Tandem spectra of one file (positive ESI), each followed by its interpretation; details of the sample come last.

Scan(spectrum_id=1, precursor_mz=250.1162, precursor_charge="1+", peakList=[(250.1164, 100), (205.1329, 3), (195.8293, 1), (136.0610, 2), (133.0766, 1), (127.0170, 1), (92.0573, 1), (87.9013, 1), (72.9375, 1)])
Composition C10H17N3NaO3+; not identified further. This ion alone may not settle the call. Elutes at 50 s. Collision energy 57.

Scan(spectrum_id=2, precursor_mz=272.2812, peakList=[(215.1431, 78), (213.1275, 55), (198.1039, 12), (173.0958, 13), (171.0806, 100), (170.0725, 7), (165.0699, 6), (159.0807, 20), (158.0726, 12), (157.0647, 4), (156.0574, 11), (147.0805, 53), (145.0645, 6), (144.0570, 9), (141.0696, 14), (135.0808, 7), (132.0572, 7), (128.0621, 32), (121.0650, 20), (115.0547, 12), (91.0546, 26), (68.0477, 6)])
Formula: undetermined. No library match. The spectrum may be mixed. Elutes at 50 s. Collision energy 57.

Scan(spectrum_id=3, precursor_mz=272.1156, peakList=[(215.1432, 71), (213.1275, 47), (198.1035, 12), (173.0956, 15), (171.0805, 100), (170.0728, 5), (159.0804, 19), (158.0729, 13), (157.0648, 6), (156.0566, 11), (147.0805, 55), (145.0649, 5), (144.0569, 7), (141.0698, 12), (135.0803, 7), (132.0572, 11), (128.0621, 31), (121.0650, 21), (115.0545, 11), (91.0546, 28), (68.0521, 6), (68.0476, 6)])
By mass alone: 147.0805 C10H11O+, 135.0803 C9H11O+, 121.0650 C8H9O+, 115.0545 C9H7+, 91.0546 C7H7+. Commonly read as 91.0546 (benzyl or tropylium), though other structures fit. Formula: undetermined. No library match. Elutes at 51 s. Collision energy 57.

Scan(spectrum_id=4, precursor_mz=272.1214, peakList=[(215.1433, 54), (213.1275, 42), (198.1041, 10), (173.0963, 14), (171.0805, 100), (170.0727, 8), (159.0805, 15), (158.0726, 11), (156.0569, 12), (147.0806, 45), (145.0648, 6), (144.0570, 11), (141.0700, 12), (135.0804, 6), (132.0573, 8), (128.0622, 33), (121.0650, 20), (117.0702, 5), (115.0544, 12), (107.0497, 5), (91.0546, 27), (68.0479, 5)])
By mass alone: 141.0700 C11H9+, 117.0702 C9H9+, 115.0544 C9H7+, 91.0546 C7H7+. Commonly read as 91.0546 (benzyl or tropylium), though other structures fit. Formula: undetermined. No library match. The spectrum may be mixed. Elutes at 51 s. Collision energy 57.

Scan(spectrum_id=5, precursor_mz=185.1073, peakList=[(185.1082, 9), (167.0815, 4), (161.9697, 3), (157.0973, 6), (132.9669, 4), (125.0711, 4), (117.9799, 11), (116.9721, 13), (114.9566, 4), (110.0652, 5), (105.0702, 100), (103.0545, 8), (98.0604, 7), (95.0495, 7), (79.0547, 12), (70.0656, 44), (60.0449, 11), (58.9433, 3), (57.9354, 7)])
Tentatively 1-[(3-methylphenyl)methyl]pyrazin-1-ium, Cc1cccc(C[n+]2ccncc2)c1 or a related isomer (C12H13N2, [M]+). The spectrum may be mixed. Elutes at 52 s. Collision energy 57.
Fragment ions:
m/z 185.1082 precursor
m/z 105.0702 C8H9+
m/z 103.0545 C8H7+
m/z 79.0547 C6H7+
m/z 70.0656 C4H8N+
Possible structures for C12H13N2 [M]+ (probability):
1-[(3-methylphenyl)methyl]pyrazin-1-ium, Cc1cccc(C[n+]2ccncc2)c1, p=43%
1-[(4-methylphenyl)methyl]pyrazin-1-ium, Cc1ccc(C[n+]2ccncc2)cc1, p=14%
1-[(2-methylphenyl)methyl]pyrazin-1-ium, Cc1ccccc1C[n+]1ccncc1, p=7%
1-(2-phenylethyl)pyrazin-1-ium, c1ccc(CC[n+]2ccncc2)cc1, p=4%
something else, p=32%

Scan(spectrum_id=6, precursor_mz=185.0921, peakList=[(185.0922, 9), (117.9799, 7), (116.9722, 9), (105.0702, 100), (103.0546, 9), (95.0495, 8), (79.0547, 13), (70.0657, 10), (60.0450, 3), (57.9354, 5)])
Composition C8H13N2O3+; not identified further. The spectrum may be mixed. Elutes at 54 s. Collision energy 57.

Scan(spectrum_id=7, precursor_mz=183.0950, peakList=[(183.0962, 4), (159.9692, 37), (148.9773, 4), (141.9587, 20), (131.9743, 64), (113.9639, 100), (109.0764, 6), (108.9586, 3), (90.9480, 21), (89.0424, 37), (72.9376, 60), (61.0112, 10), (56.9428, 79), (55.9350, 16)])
Likely inorganic or metal-containing ion. The spectrum may be mixed. Elutes at 54 s. Collision energy 57.

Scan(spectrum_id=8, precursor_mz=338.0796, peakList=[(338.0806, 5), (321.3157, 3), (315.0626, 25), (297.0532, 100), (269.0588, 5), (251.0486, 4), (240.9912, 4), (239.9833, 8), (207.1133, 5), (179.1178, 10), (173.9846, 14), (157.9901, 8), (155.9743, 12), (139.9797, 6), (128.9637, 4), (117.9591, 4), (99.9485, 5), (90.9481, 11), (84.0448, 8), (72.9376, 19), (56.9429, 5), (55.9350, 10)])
Reads as iron adduct ion (FeC13H20N3O4+). Elutes at 55 s. Collision energy 57.

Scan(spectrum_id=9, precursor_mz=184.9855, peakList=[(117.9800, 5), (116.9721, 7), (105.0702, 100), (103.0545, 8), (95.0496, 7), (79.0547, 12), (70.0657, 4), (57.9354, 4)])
Likely inorganic or metal-containing ion. This scan alone may not settle the call. The spectrum may be mixed. Elutes at 56 s. Collision energy 57.

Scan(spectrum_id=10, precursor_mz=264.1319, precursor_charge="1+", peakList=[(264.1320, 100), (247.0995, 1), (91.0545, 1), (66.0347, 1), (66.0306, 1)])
Composition C11H19N3NaO3+; not identified further. This ion alone may not settle the call. Elutes at 57 s. Collision energy 57.

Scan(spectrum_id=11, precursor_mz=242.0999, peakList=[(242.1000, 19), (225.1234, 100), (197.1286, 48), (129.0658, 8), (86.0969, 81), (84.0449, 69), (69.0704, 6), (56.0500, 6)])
Composition C9H17NNaO5+; not identified further. This ion alone may not settle the call. The spectrum may be mixed. Elutes at 58 s. Collision energy 57.
Fragment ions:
m/z 242.1000 precursor
m/z 86.0969 C5H12N+
m/z 84.0449 C4H6NO+
m/z 69.0704 C5H9+
m/z 56.0500 C3H6N+

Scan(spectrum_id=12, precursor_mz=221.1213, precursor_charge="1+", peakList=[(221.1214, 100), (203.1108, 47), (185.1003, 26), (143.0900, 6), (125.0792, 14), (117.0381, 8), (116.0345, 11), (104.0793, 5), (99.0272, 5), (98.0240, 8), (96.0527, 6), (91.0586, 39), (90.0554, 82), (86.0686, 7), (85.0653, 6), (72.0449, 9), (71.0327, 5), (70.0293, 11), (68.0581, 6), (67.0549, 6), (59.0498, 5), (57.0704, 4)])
Composition C9H18NO5+; not identified further. What was isolated is the M+1 isotope of that ion. Elutes at 58 s. Collision energy 57.

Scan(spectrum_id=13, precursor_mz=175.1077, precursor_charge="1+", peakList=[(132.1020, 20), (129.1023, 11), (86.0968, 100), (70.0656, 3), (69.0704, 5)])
Tentatively 2-(carbamoylamino)-3-methylpentanoic acid, CCC(C)C(NC(N)=O)C(=O)O or a related isomer (C7H14N2O3, [M+H]+). Likely class: Carboxylic acids and derivatives. Elutes at 58 s. Collision energy 57.
Fragment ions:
m/z 132.1020 C6H14NO2+
m/z 129.1023 C6H13N2O+
m/z 86.0968 C5H12N+
m/z 69.0704 C5H9+
Possible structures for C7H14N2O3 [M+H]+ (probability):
2-(carbamoylamino)-3-methylpentanoic acid, CCC(C)C(NC(N)=O)C(=O)O, p=40%
CC(C)CC(NC(N)=O)C(=O)O, p=4%
something else, p=56%

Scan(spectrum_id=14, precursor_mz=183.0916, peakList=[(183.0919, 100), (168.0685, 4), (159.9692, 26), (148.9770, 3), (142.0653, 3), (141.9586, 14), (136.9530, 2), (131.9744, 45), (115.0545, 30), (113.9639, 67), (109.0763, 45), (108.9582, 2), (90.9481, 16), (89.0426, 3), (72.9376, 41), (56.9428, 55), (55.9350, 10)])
Best ion formula, uncertain: C12H11N2+. Much of the strong signal is not assigned to this ion. The spectrum may be mixed. Elutes at 59 s. Collision energy 57.

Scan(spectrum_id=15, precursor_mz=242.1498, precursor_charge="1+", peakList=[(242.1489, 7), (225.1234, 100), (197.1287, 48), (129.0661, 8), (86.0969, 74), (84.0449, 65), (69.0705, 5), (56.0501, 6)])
Tentatively CC(C)CC1NC(=O)C(CCC(N)=O)NC1=O or a related isomer (C11H19N3O3, [M+H]+). Elutes at 59 s. Collision energy 57.
Fragment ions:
m/z 242.1489 precursor
m/z 225.1234 C11H17N2O3+
m/z 197.1287 C10H17N2O2+
m/z 129.0661 C5H9N2O2+
m/z 86.0969 C5H12N+
m/z 84.0449 C4H6NO+
m/z 69.0705 C5H9+
m/z 56.0501 C3H6N+
Possible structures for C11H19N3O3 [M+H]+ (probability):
CC(C)CC1NC(=O)C(CCC(N)=O)NC1=O, p=64%
3-(5-butan-2-yl-3,6-dioxopiperazin-2-yl)propanamide, CCC(C)C1NC(=O)C(CCC(N)=O)NC1=O (in silico), p=3%
something else, p=33%

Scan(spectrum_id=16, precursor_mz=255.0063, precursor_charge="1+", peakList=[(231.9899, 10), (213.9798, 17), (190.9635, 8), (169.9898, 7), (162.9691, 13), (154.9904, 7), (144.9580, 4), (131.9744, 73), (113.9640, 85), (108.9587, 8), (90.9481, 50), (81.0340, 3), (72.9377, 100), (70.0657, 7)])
Likely inorganic or metal-containing ion. Elutes at 60 s. Collision energy 57.

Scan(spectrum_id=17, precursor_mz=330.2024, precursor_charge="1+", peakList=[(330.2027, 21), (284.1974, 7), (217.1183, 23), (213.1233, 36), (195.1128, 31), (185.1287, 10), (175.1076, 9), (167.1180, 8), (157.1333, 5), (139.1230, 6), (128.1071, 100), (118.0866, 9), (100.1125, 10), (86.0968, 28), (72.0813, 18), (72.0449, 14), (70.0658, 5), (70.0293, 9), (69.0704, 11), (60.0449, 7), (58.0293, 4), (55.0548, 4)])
Ion C15H28N3O5+, likely [M+H]+ of C15H27N3O5; structure open. Elutes at 61 s. Collision energy 57.
Fragment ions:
m/z 330.2027 precursor
m/z 284.1974 C14H26N3O3+
m/z 217.1183 C9H17N2O4+
m/z 213.1233 C10H17N2O3+
m/z 195.1128 C10H15N2O2+
m/z 185.1287 C9H17N2O2+
m/z 175.1076 C7H15N2O3+
m/z 167.1180 C9H15N2O+
m/z 157.1333 C8H17N2O+
m/z 139.1230 C8H15N2+
m/z 128.1071 C7H14NO+
m/z 118.0866 C5H12NO2+
m/z 100.1125 C6H14N+
m/z 86.0968 C5H12N+
m/z 72.0813 C4H10N+
m/z 72.0449 C3H6NO+
m/z 70.0658 C4H8N+
m/z 70.0293 C3H4NO+
m/z 69.0704 C5H9+
m/z 60.0449 C2H6NO+
m/z 58.0293 C2H4NO+
m/z 55.0548 C4H7+

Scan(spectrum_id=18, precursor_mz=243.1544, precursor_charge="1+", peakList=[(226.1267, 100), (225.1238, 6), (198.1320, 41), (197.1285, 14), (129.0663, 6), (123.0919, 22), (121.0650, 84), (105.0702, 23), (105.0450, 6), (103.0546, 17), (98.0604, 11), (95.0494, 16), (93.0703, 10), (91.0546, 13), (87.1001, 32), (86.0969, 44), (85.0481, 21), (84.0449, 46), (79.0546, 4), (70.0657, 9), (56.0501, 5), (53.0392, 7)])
By mass alone: 123.0919 C7H11N2+, 98.0604 C5H8NO+, 95.0494 C6H7O+, 93.0703 C7H9+, 86.0969 C5H12N+, 84.0449 C4H6NO+, 70.0657 C4H8N+, 56.0501 C3H6N+, 53.0392 C4H5+. Commonly read as 86.0969 (leucine or isoleucine immonium), 84.0449 (glutamate or glutamine fragment), though other structures fit. Formula: undetermined. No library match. Elutes at 61 s. Collision energy 57.

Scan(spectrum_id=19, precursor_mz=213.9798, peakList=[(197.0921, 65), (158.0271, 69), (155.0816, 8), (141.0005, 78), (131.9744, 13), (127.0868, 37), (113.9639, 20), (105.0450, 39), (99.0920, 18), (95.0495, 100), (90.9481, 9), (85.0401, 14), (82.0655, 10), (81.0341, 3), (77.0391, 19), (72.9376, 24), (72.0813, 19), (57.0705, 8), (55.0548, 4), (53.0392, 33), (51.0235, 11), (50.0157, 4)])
By mass alone: 51.0235 C4H3+. Formula: undetermined. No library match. The spectrum may be mixed. Elutes at 61 s. Collision energy 57.

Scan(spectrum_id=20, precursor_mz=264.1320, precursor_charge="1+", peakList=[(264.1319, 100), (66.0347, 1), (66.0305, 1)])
Tentatively CC(C)CC1NC(=O)C(CCC(N)=O)NC1=O or a related isomer (C11H19N3O3, [M+Na]+). Likely class: Carboxylic acids and derivatives. This ion alone may not settle the call. Elutes at 62 s. Collision energy 57.
Fragment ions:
m/z 264.1319 precursor
m/z 66.0347 C4H4N+

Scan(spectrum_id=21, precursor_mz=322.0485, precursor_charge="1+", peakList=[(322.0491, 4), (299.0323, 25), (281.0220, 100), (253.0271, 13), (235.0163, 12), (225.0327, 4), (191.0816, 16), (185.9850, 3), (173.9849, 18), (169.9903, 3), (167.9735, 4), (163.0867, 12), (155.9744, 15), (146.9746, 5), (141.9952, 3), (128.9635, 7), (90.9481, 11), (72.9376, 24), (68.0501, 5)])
Reads as iron adduct ion (FeC12H16N3O4+). Elutes at 64 s. Collision energy 57.

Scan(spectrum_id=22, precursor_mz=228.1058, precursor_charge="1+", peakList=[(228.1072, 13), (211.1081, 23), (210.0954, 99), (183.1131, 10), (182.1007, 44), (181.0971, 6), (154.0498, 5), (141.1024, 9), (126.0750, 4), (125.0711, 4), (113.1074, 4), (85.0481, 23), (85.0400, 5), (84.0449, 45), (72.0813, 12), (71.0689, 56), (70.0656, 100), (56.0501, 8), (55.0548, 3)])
Composition C10H15N2O4+; not identified further. What was isolated is the M+1 isotope of that ion. Elutes at 65 s. Collision energy 57.

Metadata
MS platform: Thermo Q Exactive HF hybrid Orbitrap
Treatment: Dextromethorphanhydrobromidemonohydrate
Medium: Brain Heart Infusion
Dose: 20 µM
Run type: medium control
Material: bacterial growth medium
Sample: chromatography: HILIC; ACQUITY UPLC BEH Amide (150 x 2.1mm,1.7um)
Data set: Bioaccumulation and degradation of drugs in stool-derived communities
